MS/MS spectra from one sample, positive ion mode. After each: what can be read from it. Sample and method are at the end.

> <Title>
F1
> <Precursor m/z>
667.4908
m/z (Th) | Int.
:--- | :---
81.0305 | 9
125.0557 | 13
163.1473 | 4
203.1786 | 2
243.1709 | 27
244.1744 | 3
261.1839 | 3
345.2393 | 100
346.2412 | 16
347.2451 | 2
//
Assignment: Ion formula probably C40H68NaO6+. Estimated probability 0.57. Retention time: 8.0 min.
Peak assignments: 81.0305 C3H6NaO+; 125.0557 C5H10NaO2+; 243.1709 C15H24NaO+

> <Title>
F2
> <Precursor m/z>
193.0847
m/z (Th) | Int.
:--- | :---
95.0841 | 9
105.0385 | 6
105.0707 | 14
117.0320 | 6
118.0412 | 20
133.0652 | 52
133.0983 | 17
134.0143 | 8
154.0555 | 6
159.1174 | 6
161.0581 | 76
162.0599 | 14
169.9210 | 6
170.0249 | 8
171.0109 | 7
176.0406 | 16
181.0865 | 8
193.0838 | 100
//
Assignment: Likely formula C11H12O3 ([M+H]+, ion C11H13O3+). Retention time: 4.3 min.

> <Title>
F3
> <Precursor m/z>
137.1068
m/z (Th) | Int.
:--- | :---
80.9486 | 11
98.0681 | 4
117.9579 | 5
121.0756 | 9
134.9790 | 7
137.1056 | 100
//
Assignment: Ion formula probably C8H13N2+. Retention time: 14.3 min.

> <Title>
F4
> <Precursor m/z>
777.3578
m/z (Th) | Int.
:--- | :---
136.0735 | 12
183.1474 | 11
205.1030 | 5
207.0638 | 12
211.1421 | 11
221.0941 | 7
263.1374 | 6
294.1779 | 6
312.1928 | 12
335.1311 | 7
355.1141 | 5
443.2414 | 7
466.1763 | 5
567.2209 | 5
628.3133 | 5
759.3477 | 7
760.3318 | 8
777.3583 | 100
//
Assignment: Neutral losses: NH3 to 760.3318, H2O to 759.3477. Retention time: 3.6 min.

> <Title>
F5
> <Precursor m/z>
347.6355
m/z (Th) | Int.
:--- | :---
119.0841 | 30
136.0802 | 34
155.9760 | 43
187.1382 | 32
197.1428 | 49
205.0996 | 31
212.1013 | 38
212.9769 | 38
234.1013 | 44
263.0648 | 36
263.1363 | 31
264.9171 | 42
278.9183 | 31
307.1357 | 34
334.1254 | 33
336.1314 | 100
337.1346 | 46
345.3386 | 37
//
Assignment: By mass alone: 119.0841 C9H11+. Retention time: 5.3 min.

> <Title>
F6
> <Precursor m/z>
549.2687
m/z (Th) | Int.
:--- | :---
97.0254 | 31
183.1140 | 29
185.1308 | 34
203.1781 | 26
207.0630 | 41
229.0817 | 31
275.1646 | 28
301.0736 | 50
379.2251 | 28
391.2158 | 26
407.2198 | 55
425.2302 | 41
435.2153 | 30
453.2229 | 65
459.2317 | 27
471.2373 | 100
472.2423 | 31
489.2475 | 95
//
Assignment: Ion formula probably C29H41O10+. This scan alone may not settle the call. Estimated probability 0.72. Retention time: 3.3 min.
Peak assignments: 185.1308 C14H17+; 203.1781 C15H23+; 207.0630 C11H11O4+; 379.2251 C25H31O3+; 407.2198 C26H31O4+; 425.2302 C26H33O5+; 435.2153 C27H31O5+; 453.2229 C27H33O6+; 459.2317 C26H35O7+; 471.2373 C27H35O7+; 489.2475 C27H37O8+

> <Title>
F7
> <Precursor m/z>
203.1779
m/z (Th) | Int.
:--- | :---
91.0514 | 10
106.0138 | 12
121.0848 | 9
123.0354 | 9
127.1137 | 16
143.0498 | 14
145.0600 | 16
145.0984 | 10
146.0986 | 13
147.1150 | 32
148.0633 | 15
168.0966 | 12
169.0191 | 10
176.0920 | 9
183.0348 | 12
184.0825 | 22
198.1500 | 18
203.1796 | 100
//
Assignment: Ion formula probably C15H23+. Some main peaks are unassigned, so the spectrum may be mixed. Retention time: 4.1 min.

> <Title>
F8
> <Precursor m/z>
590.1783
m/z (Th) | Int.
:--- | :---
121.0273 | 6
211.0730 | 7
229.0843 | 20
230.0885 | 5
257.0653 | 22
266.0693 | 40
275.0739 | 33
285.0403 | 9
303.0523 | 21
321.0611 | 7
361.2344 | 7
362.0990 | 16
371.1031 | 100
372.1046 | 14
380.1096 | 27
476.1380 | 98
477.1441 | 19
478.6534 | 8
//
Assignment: Formula candidates: C35H28NO8+ (91% of fragment height). Retention time: 5.4 min.

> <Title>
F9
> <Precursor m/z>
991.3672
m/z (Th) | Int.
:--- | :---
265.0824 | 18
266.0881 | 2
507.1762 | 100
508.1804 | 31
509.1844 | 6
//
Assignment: Ion formula probably C60H56NaO12+. Likely class: Coumarins and derivatives. Estimated probability 0.70. Retention time: 7.8 min.

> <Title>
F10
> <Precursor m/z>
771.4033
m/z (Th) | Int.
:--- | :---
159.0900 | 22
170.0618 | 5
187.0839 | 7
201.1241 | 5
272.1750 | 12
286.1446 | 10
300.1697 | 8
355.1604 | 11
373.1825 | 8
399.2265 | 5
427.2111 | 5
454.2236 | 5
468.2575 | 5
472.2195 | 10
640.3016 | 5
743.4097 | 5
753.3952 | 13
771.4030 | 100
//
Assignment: Neutral losses: H2O to 753.3952, CO to 743.4097. By mass alone: 159.0900 C10H11N2+. Retention time: 4.5 min.

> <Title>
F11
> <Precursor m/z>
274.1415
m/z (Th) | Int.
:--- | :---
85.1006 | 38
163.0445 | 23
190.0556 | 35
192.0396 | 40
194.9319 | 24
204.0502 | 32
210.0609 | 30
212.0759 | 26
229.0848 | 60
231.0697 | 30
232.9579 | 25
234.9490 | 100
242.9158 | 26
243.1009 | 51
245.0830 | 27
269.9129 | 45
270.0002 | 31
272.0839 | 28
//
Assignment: Neutral losses: C2H7N to 229.0848. By mass alone: 85.1006 C6H13+. Retention time: 6.6 min.

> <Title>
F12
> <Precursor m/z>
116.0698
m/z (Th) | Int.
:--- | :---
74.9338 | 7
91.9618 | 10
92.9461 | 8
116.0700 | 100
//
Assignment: The ion is C5H10NO2+. Retention time: 14.0 min.

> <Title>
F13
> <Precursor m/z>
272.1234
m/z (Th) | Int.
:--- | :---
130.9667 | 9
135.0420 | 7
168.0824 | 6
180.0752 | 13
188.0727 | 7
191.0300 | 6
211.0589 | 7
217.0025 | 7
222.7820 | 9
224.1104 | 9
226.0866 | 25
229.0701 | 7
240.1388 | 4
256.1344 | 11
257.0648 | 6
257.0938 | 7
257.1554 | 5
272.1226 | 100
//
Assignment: Ion formula probably C14H19NNaO3+. This ion alone may not settle the call. Retention time: 4.5 min.

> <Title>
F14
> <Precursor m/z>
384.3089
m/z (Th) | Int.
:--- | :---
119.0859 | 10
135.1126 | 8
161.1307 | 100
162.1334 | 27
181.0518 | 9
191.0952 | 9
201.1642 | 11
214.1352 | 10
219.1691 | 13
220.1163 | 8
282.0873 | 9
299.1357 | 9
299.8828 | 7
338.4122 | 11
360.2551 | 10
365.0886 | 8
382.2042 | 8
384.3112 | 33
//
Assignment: Ion formula probably C22H42NO4+. Estimated probability 0.60. Retention time: 6.7 min.
Peak assignments: 161.1307 C12H17+; 384.3112 C22H42NO4+ precursor

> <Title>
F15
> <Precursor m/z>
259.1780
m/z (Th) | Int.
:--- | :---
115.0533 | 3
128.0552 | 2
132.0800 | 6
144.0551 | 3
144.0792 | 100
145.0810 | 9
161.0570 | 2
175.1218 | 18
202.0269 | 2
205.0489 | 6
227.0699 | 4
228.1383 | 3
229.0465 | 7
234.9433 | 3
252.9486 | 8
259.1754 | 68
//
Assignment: Formula candidates: C16H23N2O+ (49% of fragment height). If right, neutral C16H22N2O, [M+H]+. Under C16H23N2O+: assigned ions: 175.1218 C11H15N2+, 144.0792 C10H10N+, 132.0800 C9H10N+. Retention time: 5.2 min.

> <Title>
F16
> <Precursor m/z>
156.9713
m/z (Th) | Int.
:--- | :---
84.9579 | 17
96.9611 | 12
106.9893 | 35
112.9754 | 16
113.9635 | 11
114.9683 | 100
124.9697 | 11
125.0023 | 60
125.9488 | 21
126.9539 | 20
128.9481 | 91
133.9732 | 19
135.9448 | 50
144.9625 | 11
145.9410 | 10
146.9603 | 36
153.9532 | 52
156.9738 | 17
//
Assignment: Reads as inorganic or metal-containing ion. Estimated probability 0.80. Retention time: 14.9 min.

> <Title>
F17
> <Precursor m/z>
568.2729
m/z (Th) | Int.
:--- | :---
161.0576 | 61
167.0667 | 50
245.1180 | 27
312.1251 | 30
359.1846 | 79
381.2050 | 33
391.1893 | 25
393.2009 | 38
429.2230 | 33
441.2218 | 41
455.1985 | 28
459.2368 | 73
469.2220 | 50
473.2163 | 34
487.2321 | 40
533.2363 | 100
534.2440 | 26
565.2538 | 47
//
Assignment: Neutral losses: H2O + NH3 to 533.2363. Retention time: 3.6 min.

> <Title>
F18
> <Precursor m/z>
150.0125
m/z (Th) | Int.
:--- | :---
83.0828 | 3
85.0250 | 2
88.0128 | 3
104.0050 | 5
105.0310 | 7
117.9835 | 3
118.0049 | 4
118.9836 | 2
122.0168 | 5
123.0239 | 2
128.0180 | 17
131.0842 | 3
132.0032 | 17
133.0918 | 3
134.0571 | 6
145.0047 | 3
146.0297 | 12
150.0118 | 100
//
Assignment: Neutral losses: H2O to 132.0032, CO to 122.0168. Retention time: 4.1 min.

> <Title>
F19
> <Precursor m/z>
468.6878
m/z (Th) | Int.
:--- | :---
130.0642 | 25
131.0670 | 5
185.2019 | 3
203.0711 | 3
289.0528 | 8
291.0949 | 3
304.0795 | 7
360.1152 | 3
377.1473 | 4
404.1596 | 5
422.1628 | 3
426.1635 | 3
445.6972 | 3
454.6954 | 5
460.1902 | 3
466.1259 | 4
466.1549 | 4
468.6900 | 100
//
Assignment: By mass alone: 130.0642 C9H8N+. Retention time: 3.2 min.

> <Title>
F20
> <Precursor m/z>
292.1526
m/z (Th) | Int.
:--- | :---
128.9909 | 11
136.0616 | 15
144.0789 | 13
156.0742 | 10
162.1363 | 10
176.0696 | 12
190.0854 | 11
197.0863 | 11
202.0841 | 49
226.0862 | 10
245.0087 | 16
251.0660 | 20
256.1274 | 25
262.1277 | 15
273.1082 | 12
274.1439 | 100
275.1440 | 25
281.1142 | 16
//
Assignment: Likely formula C16H21NO4 ([M+H]+, ion C16H22NO4+). Retention time: 3.4 min.

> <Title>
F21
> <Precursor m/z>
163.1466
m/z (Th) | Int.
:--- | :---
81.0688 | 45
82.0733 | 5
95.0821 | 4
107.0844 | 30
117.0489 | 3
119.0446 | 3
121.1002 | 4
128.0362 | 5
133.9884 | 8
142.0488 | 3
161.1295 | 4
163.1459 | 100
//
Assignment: The ion is C12H19+. This scan alone may not settle the call. Estimated probability 0.95. Retention time: 4.6 min.
Peak assignments: 81.0688 C6H9+; 107.0844 C8H11+; 121.1002 C9H13+; 163.1459 C12H19+ precursor

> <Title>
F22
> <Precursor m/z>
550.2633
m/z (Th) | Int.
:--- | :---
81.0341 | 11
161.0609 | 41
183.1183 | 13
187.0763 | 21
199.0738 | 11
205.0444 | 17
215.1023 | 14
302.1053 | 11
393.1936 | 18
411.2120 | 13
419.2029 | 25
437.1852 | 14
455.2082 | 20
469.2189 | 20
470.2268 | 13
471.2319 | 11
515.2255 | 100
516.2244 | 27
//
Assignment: Ion formula probably C28H40NO10+. This scan alone may not settle the call. Estimated probability 0.72. Retention time: 3.5 min.
Peak assignments: 199.0738 C13H11O2+; 302.1053 C9H20NO10+; 411.2120 C25H31O5+; 419.2029 C23H31O7+; 469.2189 C27H33O7+; 470.2268 C27H34O7+•; 471.2319 C27H35O7+; 515.2255 C28H35O9+

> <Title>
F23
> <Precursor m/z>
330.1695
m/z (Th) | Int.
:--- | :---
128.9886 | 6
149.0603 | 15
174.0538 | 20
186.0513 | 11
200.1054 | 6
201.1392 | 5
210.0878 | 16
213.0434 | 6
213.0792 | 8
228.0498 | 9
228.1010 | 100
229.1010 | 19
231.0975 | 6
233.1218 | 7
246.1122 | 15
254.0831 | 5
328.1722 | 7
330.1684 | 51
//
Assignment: Ion formula probably C19H24NO4+. This scan alone may not settle the call. Estimated probability 0.85. Retention time: 4.6 min.
Peak assignments: 174.0538 C10H8NO2+; 200.1054 C13H14NO+; 210.0878 C11H14O4+•; 228.1010 C14H14NO2+; 229.1010 C18H13+; 246.1122 C14H16NO3+; 330.1684 C19H24NO4+ precursor

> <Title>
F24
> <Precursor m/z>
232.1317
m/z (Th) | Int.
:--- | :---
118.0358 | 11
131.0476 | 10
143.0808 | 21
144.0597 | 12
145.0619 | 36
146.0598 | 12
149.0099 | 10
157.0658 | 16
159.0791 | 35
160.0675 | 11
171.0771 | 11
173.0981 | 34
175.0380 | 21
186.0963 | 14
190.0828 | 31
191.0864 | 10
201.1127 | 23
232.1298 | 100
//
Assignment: No annotation. Retention time: 4.5 min.

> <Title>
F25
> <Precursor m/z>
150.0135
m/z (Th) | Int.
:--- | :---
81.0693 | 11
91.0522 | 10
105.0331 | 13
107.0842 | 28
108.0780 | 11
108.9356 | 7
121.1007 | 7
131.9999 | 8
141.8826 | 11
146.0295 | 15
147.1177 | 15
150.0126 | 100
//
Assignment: Unassigned. Retention time: 6.9 min.

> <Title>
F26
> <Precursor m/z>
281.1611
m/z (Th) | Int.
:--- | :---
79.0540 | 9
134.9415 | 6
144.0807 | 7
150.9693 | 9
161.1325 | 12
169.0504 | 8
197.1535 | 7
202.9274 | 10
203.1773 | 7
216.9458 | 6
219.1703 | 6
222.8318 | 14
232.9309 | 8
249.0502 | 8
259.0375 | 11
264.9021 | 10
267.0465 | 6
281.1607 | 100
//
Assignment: The ion is C16H22N2NaO+. This ion alone may not settle the call. Retention time: 5.2 min.

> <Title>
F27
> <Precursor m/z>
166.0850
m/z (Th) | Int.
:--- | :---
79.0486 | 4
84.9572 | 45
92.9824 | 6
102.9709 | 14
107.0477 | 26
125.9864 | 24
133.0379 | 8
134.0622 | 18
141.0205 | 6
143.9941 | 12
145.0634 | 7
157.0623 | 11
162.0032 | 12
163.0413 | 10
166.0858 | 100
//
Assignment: The ion is C9H12NO2+. Retention time: 4.5 min.

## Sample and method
Organism: Citrus sinensis
Instrument: maXis 4G
Preparation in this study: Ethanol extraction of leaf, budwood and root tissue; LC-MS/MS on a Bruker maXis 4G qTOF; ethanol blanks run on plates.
This injection: disease rating: 2; strain: Parson Brown scion; health: Survivor; genotype: rootstock Sour Orange; material: Budwood; setting: orchard grove; extract: ethanol
Study: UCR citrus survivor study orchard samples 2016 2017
